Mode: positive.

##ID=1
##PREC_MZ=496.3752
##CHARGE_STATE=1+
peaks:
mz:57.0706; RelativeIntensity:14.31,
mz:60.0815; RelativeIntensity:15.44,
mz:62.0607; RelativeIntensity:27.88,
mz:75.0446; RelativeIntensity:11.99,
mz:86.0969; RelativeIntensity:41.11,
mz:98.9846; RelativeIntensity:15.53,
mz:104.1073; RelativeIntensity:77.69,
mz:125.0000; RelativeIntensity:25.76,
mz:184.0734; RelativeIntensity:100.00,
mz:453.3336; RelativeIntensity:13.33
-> Tentatively the lipid LPC O-17:0 (C25H54NO6P, [M+H]+). RT 3.3 min.
Assigned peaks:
57.0706: C4H9+
60.0815: C3H10N+
62.0607: C2H8NO+
75.0446: C3H7O2+
86.0969: C5H12N+
98.9846: H4O4P+
104.1073: C5H14NO+
125.0000: C2H6O4P+
184.0734: C5H15NO4P+
453.3336: C23H50O6P+ (loss of C2H5N)

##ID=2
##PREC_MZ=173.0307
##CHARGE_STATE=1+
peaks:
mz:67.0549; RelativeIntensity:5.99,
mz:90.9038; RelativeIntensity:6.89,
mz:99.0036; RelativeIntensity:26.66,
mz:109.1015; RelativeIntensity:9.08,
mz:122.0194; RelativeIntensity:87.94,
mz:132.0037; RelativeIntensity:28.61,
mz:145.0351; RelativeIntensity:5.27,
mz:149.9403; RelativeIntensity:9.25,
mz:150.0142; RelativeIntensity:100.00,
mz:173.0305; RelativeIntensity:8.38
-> No annotation. RT 2.2 min.

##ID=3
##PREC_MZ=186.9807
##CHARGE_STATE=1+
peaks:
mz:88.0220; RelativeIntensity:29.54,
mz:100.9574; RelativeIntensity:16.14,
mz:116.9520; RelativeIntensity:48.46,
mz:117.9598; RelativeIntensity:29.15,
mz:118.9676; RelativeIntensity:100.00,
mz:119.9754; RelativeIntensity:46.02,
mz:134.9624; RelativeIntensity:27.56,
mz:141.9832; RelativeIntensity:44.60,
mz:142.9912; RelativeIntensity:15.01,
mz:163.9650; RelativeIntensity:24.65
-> Reads as inorganic or metal-containing ion. RT 3.8 min.

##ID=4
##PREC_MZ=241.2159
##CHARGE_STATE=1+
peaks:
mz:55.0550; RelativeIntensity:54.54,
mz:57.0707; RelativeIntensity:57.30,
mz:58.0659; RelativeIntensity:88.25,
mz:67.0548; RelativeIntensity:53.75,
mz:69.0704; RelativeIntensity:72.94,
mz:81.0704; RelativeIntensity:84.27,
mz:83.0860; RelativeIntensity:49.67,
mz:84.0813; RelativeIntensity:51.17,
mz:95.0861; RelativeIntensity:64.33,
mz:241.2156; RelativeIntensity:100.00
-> Fragments with one fitting formula: 95.0861 C7H11+, 83.0860 C6H11+, 81.0704 C6H9+, 69.0704 C5H9+, 67.0548 C5H7+, 57.0707 C4H9+, 55.0550 C4H7+. RT 0.5 min.

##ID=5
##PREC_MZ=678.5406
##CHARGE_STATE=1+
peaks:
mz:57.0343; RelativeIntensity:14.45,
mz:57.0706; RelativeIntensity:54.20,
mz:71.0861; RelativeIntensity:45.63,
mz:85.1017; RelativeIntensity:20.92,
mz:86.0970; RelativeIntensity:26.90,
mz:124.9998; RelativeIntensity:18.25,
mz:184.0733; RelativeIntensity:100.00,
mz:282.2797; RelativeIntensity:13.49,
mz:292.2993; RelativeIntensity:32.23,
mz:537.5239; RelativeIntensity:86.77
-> Tentative composition C37H77NO7P+. Likely class: Glycerophospholipids. RT 3.4 min.
Assigned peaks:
57.0343: C3H5O+
57.0706: C4H9+
71.0861: C5H11+
85.1017: C6H13+
86.0970: C5H12N+
124.9998: C2H6O4P+
184.0733: C5H15NO4P+
282.2797: C18H36NO+
537.5239: C35H69O3+

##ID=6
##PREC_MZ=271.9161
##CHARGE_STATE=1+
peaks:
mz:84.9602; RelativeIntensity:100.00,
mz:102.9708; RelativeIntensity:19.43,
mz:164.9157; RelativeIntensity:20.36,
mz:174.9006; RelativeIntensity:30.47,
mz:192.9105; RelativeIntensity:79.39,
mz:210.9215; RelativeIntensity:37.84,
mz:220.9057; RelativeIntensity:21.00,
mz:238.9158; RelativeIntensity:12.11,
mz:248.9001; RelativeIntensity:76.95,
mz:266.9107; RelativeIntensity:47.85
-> Reads as inorganic or metal-containing ion. RT 1.7 min.

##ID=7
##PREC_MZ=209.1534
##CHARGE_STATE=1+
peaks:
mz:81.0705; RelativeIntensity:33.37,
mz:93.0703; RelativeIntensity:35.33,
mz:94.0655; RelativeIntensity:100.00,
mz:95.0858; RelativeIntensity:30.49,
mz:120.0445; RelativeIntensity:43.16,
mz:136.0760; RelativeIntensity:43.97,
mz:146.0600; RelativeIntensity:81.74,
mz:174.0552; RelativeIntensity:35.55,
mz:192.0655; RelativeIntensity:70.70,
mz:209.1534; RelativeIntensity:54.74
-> Tentative composition C13H21O2+. RT 0.9 min.
Assigned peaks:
81.0705: C6H9+
93.0703: C7H9+
95.0858: C7H11+
209.1534: C13H21O2+ (precursor)

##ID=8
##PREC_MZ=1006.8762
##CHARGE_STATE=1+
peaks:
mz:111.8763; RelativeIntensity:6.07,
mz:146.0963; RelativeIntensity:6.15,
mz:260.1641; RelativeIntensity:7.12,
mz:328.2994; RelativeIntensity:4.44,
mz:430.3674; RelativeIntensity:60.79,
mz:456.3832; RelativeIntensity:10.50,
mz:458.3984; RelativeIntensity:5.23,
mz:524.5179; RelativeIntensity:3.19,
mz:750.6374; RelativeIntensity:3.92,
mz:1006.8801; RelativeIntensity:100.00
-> Tentative composition C65H116NO6+. RT 4.2 min.
Assigned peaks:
260.1641: C16H22NO2+
328.2994: C23H38N+
430.3674: C28H48NO2+
456.3832: C30H50NO2+
1006.8801: C65H116NO6+ (precursor)

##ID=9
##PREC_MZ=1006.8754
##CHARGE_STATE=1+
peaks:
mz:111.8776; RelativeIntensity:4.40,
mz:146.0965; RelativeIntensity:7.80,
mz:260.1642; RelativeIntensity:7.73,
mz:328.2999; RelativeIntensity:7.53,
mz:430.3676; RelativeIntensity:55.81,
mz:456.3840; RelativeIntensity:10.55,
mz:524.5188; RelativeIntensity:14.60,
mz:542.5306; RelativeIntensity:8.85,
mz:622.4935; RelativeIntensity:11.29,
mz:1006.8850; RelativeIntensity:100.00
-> Tentative composition C65H116NO6+. RT 3.7 min.
Assigned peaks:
260.1642: C16H22NO2+
328.2999: C23H38N+
430.3676: C28H48NO2+
456.3840: C30H50NO2+
1006.8850: C65H116NO6+ (precursor)

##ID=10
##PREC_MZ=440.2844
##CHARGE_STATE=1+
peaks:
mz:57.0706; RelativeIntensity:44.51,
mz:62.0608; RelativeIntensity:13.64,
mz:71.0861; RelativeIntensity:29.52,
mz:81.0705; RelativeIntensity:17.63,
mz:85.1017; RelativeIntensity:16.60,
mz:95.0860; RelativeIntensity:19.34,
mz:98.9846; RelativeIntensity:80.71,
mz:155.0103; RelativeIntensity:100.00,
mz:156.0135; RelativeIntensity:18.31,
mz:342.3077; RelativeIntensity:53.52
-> Tentatively the lipid LPA 18:0 (C21H43O7P, [M+H]+). The selected precursor is its M+1 isotope peak. RT 3.1 min.

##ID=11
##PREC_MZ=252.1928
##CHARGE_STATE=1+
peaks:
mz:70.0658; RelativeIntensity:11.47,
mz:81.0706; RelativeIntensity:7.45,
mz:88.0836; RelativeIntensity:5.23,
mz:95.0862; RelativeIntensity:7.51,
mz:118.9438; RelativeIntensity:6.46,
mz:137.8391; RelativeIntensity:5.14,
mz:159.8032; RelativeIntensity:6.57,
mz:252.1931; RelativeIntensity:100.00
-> Ion C13H27NNaO2+, likely [M+Na]+ of C13H27NO2; structure open. Likely class: Fatty Acyls. Another ion of the same compound would help confirm this. RT 2.6 min.
Assigned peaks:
70.0658: C4H8N+
81.0706: C6H9+
95.0862: C7H11+
252.1931: C13H27NNaO2+ (precursor)

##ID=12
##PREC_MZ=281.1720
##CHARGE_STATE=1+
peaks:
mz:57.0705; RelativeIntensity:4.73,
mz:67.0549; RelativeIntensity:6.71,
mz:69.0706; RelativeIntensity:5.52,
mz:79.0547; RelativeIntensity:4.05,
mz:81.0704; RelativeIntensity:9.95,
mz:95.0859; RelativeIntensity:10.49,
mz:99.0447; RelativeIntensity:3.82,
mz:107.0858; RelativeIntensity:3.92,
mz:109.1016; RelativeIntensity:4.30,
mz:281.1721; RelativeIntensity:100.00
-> Tentative composition C14H26NaO4+. This spectrum alone may not be enough to confirm it. RT 2.5 min.
Assigned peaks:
57.0705: C4H9+
67.0549: C5H7+
69.0706: C5H9+
79.0547: C6H7+
81.0704: C6H9+
95.0859: C7H11+
99.0447: C5H7O2+
107.0858: C8H11+
109.1016: C8H13+
281.1721: C14H26NaO4+ (precursor)

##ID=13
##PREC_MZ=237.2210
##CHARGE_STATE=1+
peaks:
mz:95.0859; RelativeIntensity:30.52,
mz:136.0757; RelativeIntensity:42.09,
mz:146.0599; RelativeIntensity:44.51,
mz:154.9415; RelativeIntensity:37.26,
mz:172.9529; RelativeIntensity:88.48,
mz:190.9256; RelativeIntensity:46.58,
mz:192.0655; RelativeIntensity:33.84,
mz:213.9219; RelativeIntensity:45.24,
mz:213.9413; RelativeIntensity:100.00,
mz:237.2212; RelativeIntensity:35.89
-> Tentative composition C16H29O+. Much of the strong signal is not assigned to this ion. RT 0.6 min.

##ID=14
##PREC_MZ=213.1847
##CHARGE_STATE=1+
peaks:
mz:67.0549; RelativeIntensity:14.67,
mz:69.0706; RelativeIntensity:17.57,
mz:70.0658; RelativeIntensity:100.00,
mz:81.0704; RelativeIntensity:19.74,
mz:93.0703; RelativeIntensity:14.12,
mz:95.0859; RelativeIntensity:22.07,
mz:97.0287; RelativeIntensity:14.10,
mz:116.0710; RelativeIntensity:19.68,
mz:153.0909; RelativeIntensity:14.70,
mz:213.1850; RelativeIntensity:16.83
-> Fragments with one fitting formula: 95.0859 C7H11+, 81.0704 C6H9+, 69.0706 C5H9+, 67.0549 C5H7+. RT 0.5 min.

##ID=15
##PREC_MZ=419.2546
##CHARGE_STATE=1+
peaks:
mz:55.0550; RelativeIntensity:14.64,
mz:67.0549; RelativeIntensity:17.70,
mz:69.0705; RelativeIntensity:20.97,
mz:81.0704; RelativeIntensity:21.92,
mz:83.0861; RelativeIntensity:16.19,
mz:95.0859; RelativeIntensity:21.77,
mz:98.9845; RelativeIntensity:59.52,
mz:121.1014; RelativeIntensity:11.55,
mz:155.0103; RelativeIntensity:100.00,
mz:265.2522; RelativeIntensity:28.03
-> Tentatively CPA(18:1(9Z)/0:0), CCCCCCCCC=CCCCCCCCC(=O)OCC1COP(=O)(O)O1 or a related isomer (C21H39O6P, [M+H]+). Likely class: Glycerophospholipids. RT 3.1 min.
Assigned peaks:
55.0550: C4H7+
67.0549: C5H7+
69.0705: C5H9+
81.0704: C6H9+
83.0861: C6H11+
95.0859: C7H11+
98.9845: H4O4P+
121.1014: C9H13+
155.0103: C3H8O5P+
265.2522: C18H33O+

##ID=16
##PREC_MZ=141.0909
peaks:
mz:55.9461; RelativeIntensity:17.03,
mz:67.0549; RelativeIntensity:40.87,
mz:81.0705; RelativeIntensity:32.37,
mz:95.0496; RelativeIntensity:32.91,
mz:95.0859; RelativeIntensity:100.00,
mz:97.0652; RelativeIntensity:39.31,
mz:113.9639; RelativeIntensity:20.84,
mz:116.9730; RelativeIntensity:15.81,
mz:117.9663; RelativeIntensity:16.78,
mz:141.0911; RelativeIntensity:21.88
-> Ion C8H13O2+, likely [M+H]+ of C8H12O2; structure open. RT 0.9 min.
Assigned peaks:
67.0549: C5H7+ (loss of C3H6O2)
81.0705: C6H9+ (loss of C2H4O2)
95.0496: C6H7O+ (loss of C2H6O)
95.0859: C7H11+ (loss of CH2O2)
97.0652: C6H9O+ (loss of C2H4O)
141.0911: C8H13O2+ (precursor)
Possible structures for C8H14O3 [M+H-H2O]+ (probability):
2-Oxooctanoic acid, CCCCCCC(=O)C(=O)O 0.10
4-keto-n-caprylic acid, CCCCC(=O)CCC(=O)O 0.04
other 0.86

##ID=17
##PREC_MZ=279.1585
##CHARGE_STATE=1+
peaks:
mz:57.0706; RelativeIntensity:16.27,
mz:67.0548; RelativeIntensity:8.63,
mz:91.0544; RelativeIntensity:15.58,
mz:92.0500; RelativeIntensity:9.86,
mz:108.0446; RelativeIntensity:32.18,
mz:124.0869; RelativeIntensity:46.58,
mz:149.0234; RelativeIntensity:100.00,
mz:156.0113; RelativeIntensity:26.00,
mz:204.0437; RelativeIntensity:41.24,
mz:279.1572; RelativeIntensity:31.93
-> The ion is C16H23O4+. RT 2.6 min.

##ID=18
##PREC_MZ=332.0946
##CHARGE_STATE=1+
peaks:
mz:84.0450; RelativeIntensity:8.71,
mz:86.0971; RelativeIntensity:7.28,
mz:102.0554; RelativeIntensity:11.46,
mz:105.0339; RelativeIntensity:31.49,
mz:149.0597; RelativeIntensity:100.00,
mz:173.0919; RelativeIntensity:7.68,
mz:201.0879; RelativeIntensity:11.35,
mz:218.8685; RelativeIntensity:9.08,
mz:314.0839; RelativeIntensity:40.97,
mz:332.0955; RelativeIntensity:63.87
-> Ion C17H18NO4S+, likely [M+H]+ of C17H17NO4S; structure open. RT 1.8 min.
Assigned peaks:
84.0450: C4H6NO+
86.0971: C5H12N+
102.0554: C4H8NO2+
105.0339: C7H5O+
149.0597: C9H9O2+
314.0839: C17H16NO3S+ (loss of H2O)
332.0955: C17H18NO4S+ (precursor)

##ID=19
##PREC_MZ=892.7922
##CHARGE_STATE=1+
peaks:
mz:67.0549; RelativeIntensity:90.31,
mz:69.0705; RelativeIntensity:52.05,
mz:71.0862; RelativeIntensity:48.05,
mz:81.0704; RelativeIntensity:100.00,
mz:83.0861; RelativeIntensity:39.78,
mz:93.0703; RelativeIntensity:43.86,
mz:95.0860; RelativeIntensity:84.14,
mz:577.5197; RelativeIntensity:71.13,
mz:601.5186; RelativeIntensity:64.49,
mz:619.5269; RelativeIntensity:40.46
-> Fragments with one fitting formula: 95.0860 C7H11+, 93.0703 C7H9+, 83.0861 C6H11+, 81.0704 C6H9+, 71.0862 C5H11+, 69.0705 C5H9+, 67.0549 C5H7+. RT 3.7 min.

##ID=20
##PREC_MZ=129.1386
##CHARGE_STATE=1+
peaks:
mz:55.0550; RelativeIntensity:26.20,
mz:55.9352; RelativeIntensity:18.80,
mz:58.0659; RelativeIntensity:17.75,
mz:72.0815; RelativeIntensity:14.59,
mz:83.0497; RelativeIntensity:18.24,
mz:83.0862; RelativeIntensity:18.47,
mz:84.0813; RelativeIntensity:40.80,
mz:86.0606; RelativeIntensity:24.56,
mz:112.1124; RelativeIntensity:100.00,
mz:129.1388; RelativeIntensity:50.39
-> Ion C7H17N2+, likely [M+H]+ of C7H16N2; structure open. This scan alone may not settle the call. RT 0.7 min.
Assigned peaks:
55.0550: C4H7+ (loss of C3H10N2)
58.0659: C3H8N+ (loss of C4H9N)
72.0815: C4H10N+ (loss of C3H7N)
83.0862: C6H11+ (loss of CH6N2)
84.0813: C5H10N+ (loss of C2H7N)
112.1124: C7H14N+ (loss of NH3)
129.1388: C7H17N2+ (precursor)

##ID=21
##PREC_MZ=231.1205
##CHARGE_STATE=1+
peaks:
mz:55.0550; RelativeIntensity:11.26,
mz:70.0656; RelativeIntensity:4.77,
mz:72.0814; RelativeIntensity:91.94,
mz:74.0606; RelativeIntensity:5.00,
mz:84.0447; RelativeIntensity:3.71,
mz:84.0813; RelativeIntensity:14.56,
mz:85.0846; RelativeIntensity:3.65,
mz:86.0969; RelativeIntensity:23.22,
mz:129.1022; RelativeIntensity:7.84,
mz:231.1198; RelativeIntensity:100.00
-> Fragments with one fitting formula: 86.0969 C5H12N+, 84.0813 C5H10N+, 74.0606 C3H8NO+, 72.0814 C4H10N+, 70.0656 C4H8N+, 55.0550 C4H7+. RT 2.1 min.

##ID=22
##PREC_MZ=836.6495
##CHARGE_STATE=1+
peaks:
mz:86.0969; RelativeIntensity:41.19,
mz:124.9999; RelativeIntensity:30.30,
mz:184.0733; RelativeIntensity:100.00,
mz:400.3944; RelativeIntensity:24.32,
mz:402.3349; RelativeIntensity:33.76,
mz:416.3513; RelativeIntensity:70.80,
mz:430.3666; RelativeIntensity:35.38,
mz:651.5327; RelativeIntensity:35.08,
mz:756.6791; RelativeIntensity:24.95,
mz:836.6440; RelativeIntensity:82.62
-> Fragments with one fitting formula: 86.0969 C5H12N+. RT 3.4 min.

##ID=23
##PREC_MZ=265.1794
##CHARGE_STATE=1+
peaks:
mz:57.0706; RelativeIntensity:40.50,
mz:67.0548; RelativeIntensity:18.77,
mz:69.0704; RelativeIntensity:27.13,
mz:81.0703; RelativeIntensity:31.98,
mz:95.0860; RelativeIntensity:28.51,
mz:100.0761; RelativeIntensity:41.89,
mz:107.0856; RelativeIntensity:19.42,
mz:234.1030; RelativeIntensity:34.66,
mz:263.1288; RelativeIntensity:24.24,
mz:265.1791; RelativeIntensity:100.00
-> Fragments with one fitting formula: 107.0856 C8H11+, 100.0761 C5H10NO+, 95.0860 C7H11+, 81.0703 C6H9+, 69.0704 C5H9+, 67.0548 C5H7+, 57.0706 C4H9+. RT 0.8 min.

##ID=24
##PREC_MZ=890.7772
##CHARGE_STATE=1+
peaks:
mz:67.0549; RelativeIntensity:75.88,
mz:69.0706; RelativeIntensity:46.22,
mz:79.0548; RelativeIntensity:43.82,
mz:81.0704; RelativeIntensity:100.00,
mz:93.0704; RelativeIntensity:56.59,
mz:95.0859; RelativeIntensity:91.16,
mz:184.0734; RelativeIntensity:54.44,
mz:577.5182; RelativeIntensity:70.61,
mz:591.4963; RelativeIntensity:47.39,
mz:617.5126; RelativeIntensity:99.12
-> Fragments with one fitting formula: 95.0859 C7H11+, 93.0704 C7H9+, 81.0704 C6H9+, 79.0548 C6H7+, 69.0706 C5H9+, 67.0549 C5H7+. RT 3.5 min.

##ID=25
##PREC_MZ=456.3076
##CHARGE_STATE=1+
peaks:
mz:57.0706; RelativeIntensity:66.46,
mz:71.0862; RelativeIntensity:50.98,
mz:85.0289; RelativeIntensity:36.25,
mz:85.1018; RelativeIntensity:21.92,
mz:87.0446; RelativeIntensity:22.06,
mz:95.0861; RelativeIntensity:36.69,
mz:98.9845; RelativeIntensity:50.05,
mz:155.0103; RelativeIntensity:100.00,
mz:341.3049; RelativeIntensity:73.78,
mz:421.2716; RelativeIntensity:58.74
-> Ion C21H47NO7P+, likely [M+NH4]+ of C21H43O7P; structure open. RT 3.2 min.
Assigned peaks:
57.0706: C4H9+
71.0862: C5H11+
85.0289: C4H5O2+
85.1018: C6H13+
87.0446: C4H7O2+
95.0861: C7H11+
98.9845: H4O4P+
155.0103: C3H8O5P+
421.2716: C21H42O6P+ (loss of H2O + NH3)

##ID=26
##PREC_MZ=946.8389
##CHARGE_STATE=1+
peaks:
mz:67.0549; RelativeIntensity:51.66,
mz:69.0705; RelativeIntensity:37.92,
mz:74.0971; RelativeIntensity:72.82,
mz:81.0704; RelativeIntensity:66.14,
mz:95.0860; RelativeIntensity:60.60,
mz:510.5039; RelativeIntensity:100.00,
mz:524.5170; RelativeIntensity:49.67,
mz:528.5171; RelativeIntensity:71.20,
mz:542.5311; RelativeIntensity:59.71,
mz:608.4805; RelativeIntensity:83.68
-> Fragments with one fitting formula: 95.0860 C7H11+, 81.0704 C6H9+, 74.0971 C4H12N+, 69.0705 C5H9+, 67.0549 C5H7+. RT 3.6 min.

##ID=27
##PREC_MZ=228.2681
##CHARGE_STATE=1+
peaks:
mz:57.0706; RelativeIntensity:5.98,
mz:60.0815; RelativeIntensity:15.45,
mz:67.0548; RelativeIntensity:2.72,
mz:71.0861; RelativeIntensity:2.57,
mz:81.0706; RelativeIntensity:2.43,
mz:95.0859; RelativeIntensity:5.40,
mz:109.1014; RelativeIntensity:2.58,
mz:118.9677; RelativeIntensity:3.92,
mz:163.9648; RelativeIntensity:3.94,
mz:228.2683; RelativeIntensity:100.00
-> The ion is C15H34N+. RT 2.8 min.

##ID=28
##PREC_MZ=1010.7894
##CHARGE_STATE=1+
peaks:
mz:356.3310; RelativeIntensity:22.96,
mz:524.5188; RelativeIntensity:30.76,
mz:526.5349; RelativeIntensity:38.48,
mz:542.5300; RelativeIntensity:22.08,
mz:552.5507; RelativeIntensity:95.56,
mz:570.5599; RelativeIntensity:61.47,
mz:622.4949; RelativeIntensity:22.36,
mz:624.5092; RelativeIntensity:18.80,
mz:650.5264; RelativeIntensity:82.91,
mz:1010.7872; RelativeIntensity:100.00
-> Unassigned. RT 3.7 min.

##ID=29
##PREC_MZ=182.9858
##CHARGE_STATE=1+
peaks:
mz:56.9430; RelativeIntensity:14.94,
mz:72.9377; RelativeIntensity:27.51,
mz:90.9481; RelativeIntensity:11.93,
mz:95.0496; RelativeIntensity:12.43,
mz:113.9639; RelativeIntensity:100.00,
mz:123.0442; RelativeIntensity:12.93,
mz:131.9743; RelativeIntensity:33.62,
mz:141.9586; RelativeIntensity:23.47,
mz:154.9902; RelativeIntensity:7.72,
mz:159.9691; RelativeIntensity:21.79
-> Reads as inorganic or metal-containing ion. RT 2.3 min.

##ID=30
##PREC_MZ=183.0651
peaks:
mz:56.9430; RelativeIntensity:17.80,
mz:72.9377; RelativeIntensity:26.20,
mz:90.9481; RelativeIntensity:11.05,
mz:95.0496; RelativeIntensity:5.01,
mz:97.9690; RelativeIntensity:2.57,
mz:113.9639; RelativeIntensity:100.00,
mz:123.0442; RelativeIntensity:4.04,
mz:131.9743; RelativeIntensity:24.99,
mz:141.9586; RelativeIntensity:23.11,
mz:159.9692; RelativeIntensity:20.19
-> Tentative composition C9H11O4+. This spectrum alone may not be enough to confirm it. Much of the strong signal is not assigned to this ion. RT 1.8 min.

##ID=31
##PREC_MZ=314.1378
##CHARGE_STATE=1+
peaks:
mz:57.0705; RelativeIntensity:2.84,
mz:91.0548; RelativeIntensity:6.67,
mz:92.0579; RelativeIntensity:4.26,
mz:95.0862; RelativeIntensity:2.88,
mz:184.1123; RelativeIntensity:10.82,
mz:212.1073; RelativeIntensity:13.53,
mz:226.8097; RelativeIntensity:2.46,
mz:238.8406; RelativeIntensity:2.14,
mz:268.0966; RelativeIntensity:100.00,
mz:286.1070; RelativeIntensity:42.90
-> Likely Coumarin 314, CCOC(=O)c1cc2cc3c4c(c2oc1=O)CCCN4CCC3 (C18H19NO4, [M+H]+). Likely class: Coumarins and derivatives. RT 0.1 min.
Assigned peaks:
91.0548: C7H7+ benzyl/tropylium
184.1123: C13H14N+
212.1073: C14H14NO+
268.0966: C16H14NO3+ (loss of C2H6O)
286.1070: C16H16NO4+ (loss of C2H4)
Possible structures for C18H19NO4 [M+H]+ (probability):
Coumarin 314, CCOC(=O)c1cc2cc3c4c(c2oc1=O)CCCN4CCC3 0.90
other 0.10

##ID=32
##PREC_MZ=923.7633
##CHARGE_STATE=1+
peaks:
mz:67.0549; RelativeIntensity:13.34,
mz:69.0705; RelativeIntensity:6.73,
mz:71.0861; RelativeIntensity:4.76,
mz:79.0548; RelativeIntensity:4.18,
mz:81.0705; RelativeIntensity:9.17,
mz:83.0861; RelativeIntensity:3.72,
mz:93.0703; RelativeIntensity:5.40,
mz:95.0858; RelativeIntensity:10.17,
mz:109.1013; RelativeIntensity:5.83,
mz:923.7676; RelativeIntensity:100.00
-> Fragments with one fitting formula: 109.1013 C8H13+, 95.0858 C7H11+, 93.0703 C7H9+, 83.0861 C6H11+, 81.0705 C6H9+, 79.0548 C6H7+, 71.0861 C5H11+, 69.0705 C5H9+, 67.0549 C5H7+. RT 3.8 min.

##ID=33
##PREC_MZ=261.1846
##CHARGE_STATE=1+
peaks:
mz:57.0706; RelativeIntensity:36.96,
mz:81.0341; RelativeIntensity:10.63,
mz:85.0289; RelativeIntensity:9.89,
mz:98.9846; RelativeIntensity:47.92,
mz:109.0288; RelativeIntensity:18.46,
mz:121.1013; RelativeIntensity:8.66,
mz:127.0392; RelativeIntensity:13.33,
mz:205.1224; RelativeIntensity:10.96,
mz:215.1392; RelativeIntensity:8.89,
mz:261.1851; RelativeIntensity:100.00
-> The ion is C17H25O2+. RT 0.4 min.
Assigned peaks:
57.0706: C4H9+
81.0341: C5H5O+
85.0289: C4H5O2+
109.0288: C6H5O2+
121.1013: C9H13+
205.1224: C13H17O2+ (loss of C4H8)
261.1851: C17H25O2+ (precursor)
Possible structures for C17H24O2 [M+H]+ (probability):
CC(=O)c1cc(C(C)(C)C)c(C=O)c(C(C)(C)C)c1 (in silico) 0.05
3-(3,5-ditert-butyl-4-hydroxyphenyl)prop-1-en-1-one, CC(C)(C)c1cc(CC=C=O)cc(C(C)(C)C)c1O 0.05
other 0.90

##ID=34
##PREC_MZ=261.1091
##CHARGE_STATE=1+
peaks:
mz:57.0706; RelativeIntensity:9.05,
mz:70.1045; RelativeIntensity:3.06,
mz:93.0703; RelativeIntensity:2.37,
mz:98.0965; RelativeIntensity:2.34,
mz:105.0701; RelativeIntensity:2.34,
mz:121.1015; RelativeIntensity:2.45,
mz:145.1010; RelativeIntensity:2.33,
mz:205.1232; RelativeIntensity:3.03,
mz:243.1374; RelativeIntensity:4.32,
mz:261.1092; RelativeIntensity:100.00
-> Tentative composition C13H18NaO4+. RT 2.6 min.
Assigned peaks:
57.0706: C4H9+
93.0703: C7H9+
105.0701: C8H9+
121.1015: C9H13+
145.1010: C11H13+
261.1092: C13H18NaO4+ (precursor)

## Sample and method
Acquired on: Q Exactive Plus
Run type: pooled QC
Method: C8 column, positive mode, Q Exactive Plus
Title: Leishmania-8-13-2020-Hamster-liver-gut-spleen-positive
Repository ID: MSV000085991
